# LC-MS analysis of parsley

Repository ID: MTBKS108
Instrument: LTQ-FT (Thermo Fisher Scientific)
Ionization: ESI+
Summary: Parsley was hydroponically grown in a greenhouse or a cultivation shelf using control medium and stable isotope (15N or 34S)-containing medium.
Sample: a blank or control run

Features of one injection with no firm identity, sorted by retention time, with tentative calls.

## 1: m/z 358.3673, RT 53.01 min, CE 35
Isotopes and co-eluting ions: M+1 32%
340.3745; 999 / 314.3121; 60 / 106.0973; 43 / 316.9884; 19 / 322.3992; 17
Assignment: Ion formula probably C22H48NO2+. This scan alone may not settle the call. Some main peaks are unassigned, so the spectrum may be mixed.

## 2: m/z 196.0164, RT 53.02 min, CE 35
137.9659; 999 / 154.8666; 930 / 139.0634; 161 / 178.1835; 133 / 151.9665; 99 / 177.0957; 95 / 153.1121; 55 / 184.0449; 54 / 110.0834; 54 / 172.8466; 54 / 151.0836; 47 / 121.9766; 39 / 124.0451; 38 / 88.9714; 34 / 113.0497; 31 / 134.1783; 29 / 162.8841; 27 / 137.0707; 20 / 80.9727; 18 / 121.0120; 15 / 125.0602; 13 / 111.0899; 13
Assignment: Reads as inorganic or metal-containing ion. Estimated probability 0.80. The spectrum may be mixed.

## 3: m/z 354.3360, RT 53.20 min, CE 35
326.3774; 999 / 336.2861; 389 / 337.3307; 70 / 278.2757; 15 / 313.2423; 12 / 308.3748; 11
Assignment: Ion formula probably C22H44NO2+. Some main peaks are unassigned, so the spectrum may be mixed.

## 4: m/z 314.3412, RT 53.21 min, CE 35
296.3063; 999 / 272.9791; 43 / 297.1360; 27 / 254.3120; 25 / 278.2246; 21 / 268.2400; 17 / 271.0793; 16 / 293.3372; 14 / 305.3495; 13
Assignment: Ion formula probably C20H44NO+. Estimated probability 0.61.

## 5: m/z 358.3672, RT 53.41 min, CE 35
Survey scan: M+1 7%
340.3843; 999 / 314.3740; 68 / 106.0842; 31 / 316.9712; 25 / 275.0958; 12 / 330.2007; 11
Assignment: Ion formula probably C22H48NO2+. Some main peaks are unassigned, so the spectrum may be mixed.

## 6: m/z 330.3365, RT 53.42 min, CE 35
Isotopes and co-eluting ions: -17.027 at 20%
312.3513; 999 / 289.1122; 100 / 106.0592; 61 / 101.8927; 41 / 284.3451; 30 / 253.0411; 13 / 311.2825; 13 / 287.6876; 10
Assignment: Ion formula probably C20H44NO2+. Some main peaks are unassigned, so the spectrum may be mixed.

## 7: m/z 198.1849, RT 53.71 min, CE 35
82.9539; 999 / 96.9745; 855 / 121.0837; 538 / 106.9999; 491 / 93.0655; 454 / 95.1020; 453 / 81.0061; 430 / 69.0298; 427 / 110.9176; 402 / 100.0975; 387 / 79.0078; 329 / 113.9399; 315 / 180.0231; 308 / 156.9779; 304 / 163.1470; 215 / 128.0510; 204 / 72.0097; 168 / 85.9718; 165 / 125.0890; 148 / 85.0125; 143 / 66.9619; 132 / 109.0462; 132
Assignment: Ion formula probably C12H24NO+. Some main peaks are unassigned, so the spectrum may be mixed.

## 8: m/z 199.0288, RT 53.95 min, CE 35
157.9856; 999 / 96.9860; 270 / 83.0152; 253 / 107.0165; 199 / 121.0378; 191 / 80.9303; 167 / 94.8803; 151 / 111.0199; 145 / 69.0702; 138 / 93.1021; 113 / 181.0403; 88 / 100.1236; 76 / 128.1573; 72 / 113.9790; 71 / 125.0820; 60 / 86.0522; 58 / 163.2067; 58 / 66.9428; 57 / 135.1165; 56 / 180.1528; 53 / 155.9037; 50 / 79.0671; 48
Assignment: Unknown.

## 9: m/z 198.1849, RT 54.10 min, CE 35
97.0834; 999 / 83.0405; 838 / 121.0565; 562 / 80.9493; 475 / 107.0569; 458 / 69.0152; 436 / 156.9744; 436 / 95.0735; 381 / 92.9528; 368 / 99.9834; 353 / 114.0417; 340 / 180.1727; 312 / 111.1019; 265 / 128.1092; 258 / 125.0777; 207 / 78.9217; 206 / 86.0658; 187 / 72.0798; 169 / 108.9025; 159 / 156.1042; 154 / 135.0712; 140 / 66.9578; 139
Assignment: Ion formula probably C12H24NO+. Some main peaks are unassigned, so the spectrum may be mixed.

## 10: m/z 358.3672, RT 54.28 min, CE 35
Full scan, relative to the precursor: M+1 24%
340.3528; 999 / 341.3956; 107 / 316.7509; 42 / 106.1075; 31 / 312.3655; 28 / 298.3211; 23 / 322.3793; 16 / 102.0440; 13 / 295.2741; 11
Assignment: Ion formula probably C22H48NO2+.

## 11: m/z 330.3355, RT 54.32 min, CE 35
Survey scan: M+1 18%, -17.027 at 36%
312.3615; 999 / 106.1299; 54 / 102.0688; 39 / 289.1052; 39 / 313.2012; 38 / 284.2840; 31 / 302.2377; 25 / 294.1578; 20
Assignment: Ion formula probably C20H44NO2+. This scan alone may not settle the call. Some main peaks are unassigned, so the spectrum may be mixed.

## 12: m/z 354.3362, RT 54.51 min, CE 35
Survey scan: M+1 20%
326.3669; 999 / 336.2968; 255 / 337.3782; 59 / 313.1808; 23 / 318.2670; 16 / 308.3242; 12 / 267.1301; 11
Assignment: Ion formula probably C22H44NO2+. Some main peaks are unassigned, so the spectrum may be mixed.

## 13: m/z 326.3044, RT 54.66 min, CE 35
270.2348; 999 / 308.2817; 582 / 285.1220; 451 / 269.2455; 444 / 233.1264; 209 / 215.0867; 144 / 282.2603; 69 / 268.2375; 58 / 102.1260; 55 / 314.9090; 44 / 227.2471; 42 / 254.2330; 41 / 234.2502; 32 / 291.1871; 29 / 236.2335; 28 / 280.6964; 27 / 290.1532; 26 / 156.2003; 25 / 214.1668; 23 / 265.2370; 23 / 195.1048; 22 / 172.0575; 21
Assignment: Ion formula probably C20H40NO2+. Some main peaks are unassigned, so the spectrum may be mixed.

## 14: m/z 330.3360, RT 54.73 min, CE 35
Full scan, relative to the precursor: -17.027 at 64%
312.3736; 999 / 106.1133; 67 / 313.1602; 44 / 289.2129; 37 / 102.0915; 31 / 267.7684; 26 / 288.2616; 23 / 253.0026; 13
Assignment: Ion formula probably C20H44NO2+. Some main peaks are unassigned, so the spectrum may be mixed.

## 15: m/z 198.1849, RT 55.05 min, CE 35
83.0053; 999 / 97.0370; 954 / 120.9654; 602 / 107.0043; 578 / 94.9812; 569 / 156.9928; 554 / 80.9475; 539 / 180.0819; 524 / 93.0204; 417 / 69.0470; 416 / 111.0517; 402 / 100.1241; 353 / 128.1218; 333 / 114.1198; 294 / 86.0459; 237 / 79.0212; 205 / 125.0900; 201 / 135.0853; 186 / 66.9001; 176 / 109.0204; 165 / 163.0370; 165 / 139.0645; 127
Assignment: Ion formula probably C12H24NO+. Some main peaks are unassigned, so the spectrum may be mixed.
